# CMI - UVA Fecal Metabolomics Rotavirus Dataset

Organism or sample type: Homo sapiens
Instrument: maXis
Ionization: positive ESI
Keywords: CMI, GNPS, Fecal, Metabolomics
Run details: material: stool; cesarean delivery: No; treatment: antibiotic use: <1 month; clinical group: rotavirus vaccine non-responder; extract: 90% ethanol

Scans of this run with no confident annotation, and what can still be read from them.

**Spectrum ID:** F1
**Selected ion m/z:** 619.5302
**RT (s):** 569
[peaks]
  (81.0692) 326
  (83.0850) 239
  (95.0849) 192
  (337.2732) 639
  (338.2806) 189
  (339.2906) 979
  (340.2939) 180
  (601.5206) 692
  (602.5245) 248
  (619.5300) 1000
Ion formula probably C39H71O5+.
Fragment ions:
  81.0692 C6H9+
  83.0850 C6H11+
  95.0849 C7H11+
  337.2732 C21H37O3+
  339.2906 C21H39O3+
  601.5206 C39H69O4+ (H2O lost)
  619.5300 precursor

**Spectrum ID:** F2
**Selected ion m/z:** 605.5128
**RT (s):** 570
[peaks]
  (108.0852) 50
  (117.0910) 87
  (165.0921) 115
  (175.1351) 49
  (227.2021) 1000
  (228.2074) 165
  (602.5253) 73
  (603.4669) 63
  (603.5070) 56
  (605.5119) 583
The ion is C36H70NaO5+. This ion alone may not settle the call.

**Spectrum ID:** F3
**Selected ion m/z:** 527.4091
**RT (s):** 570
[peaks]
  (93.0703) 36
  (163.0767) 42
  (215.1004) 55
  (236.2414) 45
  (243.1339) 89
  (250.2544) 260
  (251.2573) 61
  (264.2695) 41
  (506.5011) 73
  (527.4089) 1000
Fragments with one fitting formula: 93.0703 C7H9+.
